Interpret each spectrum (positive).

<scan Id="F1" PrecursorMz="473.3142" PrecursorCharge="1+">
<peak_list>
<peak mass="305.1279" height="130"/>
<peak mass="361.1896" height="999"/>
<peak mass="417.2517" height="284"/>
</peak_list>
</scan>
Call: Best ion formula, uncertain: C29H46O3P+. Class: Benzene and substituted derivatives. Estimated probability 0.72. Observed at 27.6 min.
Candidates for C29H45O3P [M+H]+, with the chance of each: CC(C)(C)c1ccc(OP(C)(=O)Oc2ccc(C(C)(C)C)cc2C(C)(C)C)c(C(C)(C)C)c1, p=0.30 | bis(2,4-ditert-butylphenyl) methyl phosphite, COP(Oc1ccc(C(C)(C)C)cc1C(C)(C)C)Oc1ccc(C(C)(C)C)cc1C(C)(C)C, p=0.11 | Cc1cc(C(C)(C)C)c(OP(O)Oc2ccc(C(C)(C)C)cc2C(C)(C)C)c(C(C)(C)C)c1, p=0.04 | Cc1cc(C(C)(C)C)cc(C(C)(C)C)c1OP(O)Oc1ccc(C(C)(C)C)cc1C(C)(C)C, p=0.03 | not listed, p=0.52
Annotated peaks: m/z 305.1279 C17H22O3P+ | m/z 361.1896 C21H30O3P+ | m/z 417.2517 C25H38O3P+ (C4H8 lost)

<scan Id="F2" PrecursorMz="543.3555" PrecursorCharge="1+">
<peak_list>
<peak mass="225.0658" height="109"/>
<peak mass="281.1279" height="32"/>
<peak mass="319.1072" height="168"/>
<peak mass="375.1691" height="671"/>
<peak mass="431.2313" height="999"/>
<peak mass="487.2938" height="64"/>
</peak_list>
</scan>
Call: Likely formula C33H51O4P ([M+H]+, ion C33H52O4P+). Estimated probability 0.87. Observed at 27.7 min.
Annotated peaks: m/z 225.0658 C11H14O3P+ | m/z 319.1072 C17H20O4P+ | m/z 375.1691 C21H28O4P+ | m/z 431.2313 C25H36O4P+ | m/z 487.2938 C29H44O4P+ (C4H8 lost)

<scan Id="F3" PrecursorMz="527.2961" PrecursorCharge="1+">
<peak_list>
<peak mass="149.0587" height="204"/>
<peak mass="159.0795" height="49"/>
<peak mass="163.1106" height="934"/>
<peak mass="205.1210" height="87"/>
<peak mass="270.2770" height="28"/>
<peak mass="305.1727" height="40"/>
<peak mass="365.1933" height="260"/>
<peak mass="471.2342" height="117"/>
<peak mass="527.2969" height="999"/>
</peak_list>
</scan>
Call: Likely formula C31H42O7 ([M+H]+, ion C31H43O7+). Estimated probability 0.86. Observed at 27.7 min.
Candidates, with the chance of each: CC(C)(C)c1cc(CCC(=O)OCC2(COC(=O)CCc3ccc(O)c(C(C)(C)C)c3)COC2)ccc1O as [M+H]+ (in silico), p=0.17 | CC(C)(C)c1cc(CCC(=O)OCC(CO)(CO)COC(=O)CCc2ccc(O)c(C(C)(C)C)c2)ccc1O as [M+H-H2O]+, p=0.10 | not listed, p=0.73
Annotated peaks: m/z 149.0587 C9H9O2+ | m/z 159.0795 C11H11O+ | m/z 163.1106 C11H15O+ | m/z 205.1210 C13H17O2+ | m/z 305.1727 C18H25O4+ | m/z 365.1933 C20H29O6+ | m/z 471.2342 C27H35O7+ (C4H8 lost) | m/z 527.2969 C31H43O7+ (precursor)

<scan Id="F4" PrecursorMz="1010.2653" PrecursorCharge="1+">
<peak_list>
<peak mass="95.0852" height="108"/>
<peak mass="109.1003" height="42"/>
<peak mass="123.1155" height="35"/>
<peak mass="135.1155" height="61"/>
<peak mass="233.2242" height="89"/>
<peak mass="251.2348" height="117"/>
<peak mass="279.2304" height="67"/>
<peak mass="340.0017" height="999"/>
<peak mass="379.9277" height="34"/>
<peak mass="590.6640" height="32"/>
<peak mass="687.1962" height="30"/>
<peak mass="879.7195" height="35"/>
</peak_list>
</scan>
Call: Small ions: 135.1155 C10H15+, 95.0852 C7H11+. Formula: undetermined. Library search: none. Observed at 27.7 min.

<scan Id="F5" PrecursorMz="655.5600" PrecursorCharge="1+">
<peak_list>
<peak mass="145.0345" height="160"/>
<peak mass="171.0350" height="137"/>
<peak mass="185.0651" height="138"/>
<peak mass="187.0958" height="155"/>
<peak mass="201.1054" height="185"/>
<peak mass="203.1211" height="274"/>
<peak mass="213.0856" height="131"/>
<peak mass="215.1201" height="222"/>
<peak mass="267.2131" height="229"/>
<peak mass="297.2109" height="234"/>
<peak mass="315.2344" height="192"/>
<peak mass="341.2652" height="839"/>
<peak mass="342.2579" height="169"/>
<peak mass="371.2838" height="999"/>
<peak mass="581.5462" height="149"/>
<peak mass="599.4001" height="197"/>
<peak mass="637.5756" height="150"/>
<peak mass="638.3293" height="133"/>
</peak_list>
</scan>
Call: Composition C43H75O4+; not identified further. A better scan would help confirm this. Observed at 27.8 min.

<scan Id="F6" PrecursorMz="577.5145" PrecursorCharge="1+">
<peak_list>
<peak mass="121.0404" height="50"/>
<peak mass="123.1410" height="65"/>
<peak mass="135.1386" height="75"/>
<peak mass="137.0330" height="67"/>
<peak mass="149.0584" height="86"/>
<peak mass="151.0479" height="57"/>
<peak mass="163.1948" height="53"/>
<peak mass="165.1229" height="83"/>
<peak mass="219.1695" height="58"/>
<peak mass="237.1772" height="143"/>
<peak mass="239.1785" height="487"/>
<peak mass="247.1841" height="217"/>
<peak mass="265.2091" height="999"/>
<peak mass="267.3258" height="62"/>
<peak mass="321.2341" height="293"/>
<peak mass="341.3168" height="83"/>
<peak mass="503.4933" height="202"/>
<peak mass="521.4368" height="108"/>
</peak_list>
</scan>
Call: Best ion formula, uncertain: C37H69O4+. A better scan would help confirm this. Observed at 27.8 min.

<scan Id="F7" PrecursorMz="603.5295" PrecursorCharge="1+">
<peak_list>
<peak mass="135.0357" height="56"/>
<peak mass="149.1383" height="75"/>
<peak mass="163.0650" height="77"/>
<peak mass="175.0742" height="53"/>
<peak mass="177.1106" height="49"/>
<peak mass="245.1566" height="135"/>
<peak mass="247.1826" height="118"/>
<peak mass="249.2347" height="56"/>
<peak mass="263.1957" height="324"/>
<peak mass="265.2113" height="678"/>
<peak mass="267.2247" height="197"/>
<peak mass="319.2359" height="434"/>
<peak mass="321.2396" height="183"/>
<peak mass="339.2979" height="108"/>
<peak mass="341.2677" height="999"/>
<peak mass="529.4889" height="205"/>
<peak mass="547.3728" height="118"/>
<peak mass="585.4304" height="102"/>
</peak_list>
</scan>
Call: Composition C39H71O4+; not identified further. A better scan would help confirm this. Observed at 27.8 min.

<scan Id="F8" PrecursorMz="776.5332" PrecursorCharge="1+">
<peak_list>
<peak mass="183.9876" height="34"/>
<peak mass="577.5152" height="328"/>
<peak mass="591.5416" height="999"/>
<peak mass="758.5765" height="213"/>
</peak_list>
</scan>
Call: Best ion formula, uncertain: C41H79NO10P+. A better scan would help confirm this. Estimated probability 0.68. Observed at 27.9 min.
Annotated peaks: m/z 577.5152 C37H69O4+ | m/z 591.5416 C35H76O4P+

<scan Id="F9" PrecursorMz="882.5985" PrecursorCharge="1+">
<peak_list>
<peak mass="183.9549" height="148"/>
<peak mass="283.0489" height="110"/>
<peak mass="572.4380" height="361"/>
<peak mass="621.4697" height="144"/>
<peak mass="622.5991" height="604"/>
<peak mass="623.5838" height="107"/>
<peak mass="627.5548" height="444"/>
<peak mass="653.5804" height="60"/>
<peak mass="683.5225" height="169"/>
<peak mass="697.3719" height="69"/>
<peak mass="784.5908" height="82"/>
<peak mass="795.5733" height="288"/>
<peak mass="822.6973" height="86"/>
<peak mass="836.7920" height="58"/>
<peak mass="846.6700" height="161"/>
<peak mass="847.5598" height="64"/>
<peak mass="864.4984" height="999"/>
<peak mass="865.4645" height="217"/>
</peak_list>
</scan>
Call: Best ion formula, uncertain: C45H89NO13P+. This ion alone may not settle the call. Observed at 27.9 min.

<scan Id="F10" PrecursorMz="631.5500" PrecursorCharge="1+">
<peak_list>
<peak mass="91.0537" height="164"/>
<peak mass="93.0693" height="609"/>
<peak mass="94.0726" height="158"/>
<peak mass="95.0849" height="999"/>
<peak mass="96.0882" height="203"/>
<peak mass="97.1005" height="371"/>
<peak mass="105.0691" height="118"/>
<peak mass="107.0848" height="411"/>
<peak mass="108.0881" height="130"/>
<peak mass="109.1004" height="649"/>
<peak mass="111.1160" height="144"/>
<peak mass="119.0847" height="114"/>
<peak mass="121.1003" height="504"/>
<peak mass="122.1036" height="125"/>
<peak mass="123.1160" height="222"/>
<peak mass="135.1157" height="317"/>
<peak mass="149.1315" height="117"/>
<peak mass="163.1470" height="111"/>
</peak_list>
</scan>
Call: Small ions: 163.1470 C12H19+, 149.1315 C11H17+, 135.1157 C10H15+, 123.1160 C9H15+, 121.1003 C9H13+, 119.0847 C9H11+, 111.1160 C8H15+, 109.1004 C8H13+, 107.0848 C8H11+, 105.0691 C8H9+, 97.1005 C7H13+, 95.0849 C7H11+, 93.0693 C7H9+, 91.0537 C7H7+. Commonly read as 91.0537 (benzyl or tropylium), though other structures fit. Formula candidates: C43H71N2O+ (score 0.31, explains 81%). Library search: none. Observed at 28.0 min.

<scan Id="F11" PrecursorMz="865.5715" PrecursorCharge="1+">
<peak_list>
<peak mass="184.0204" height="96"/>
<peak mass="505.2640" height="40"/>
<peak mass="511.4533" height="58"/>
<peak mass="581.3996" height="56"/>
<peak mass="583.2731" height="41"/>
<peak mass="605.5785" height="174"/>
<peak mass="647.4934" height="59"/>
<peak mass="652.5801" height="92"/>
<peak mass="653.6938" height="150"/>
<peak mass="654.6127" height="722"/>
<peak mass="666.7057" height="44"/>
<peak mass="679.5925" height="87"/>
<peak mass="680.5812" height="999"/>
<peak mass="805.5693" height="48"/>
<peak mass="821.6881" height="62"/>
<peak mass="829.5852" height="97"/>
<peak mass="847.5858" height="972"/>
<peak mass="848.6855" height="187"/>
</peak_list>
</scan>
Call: Likely the lipid PI 36:1 (C45H85O13P, [M+H]+). This ion alone may not settle the call. Estimated probability 0.82. Observed at 28.0 min.
Annotated peaks: m/z 581.3996 C33H57O8+ | m/z 647.4934 C36H72O7P+

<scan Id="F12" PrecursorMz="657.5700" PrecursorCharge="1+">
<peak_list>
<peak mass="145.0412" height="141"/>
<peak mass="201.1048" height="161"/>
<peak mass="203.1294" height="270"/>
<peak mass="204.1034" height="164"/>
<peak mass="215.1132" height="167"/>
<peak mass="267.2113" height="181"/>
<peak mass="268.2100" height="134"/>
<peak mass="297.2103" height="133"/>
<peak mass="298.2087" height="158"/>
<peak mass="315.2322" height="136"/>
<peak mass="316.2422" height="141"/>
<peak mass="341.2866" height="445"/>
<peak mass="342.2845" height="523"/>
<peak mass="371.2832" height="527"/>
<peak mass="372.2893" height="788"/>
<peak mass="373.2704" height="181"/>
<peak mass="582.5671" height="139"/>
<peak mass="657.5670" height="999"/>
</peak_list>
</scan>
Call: Formula: undetermined. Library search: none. Observed at 28.1 min.

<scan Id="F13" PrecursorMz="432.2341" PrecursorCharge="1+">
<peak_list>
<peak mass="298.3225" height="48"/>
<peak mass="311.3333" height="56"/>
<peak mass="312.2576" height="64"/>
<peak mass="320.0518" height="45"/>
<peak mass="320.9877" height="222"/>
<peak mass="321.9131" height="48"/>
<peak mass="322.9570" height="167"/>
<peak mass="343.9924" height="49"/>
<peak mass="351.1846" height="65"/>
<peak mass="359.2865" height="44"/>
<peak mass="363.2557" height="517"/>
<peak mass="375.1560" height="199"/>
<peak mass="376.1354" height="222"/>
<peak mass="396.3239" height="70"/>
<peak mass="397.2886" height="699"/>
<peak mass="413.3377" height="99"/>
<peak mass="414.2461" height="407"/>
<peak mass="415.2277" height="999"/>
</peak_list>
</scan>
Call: Best ion formula, uncertain: C24H34NO6+. A better scan would help confirm this. Much of the strong signal is not assigned to this ion. Observed at 28.2 min.

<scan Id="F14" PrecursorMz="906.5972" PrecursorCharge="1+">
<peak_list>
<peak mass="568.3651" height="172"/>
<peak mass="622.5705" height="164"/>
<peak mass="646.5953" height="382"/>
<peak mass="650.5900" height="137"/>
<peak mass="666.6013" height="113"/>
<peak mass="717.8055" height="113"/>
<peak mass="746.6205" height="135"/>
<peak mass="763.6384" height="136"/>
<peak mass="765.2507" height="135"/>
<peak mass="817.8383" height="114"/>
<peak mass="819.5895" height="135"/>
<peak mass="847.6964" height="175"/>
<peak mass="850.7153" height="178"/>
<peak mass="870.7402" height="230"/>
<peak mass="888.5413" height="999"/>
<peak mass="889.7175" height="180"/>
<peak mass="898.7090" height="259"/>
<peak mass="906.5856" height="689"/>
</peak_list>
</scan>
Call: Best ion formula, uncertain: C47H89NO13P+. This ion alone may not settle the call. Much of the strong signal is not assigned to this ion. Observed at 28.2 min.

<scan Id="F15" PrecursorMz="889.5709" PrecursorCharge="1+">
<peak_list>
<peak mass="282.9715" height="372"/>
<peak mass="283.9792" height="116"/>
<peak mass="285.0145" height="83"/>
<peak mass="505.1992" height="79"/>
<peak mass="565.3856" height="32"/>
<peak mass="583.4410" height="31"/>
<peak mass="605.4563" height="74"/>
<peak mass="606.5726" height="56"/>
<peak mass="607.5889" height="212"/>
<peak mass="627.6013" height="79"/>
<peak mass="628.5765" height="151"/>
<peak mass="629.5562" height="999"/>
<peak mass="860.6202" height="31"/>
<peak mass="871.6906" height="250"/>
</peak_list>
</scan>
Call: Likely the lipid PI 38:3 (C47H85O13P, [M+H]+). A better scan would help confirm this. Estimated probability 0.70. Observed at 28.2 min.
Annotated peaks: m/z 285.0145 C11H10O7P+ | m/z 505.1992 C19H38O13P+ | m/z 605.4563 C33H65O9+ | m/z 627.6013 C43H79O2+ | m/z 628.5765 C42H76O3+• | m/z 629.5562 C38H78O4P+

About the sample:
Source: Homo sapiens
Mass spectrometer: LTQ Orbitrap Velos
Preparation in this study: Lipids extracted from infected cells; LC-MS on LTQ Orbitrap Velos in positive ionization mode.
Strain: 2B4
Dose: MOI 5
Time: 24 h post-infection
Treatment: mock infection
Material: cells
Method: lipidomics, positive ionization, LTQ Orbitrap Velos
Project: Lipidomics charactarization of SARS infected 2B4 cells positive ionization
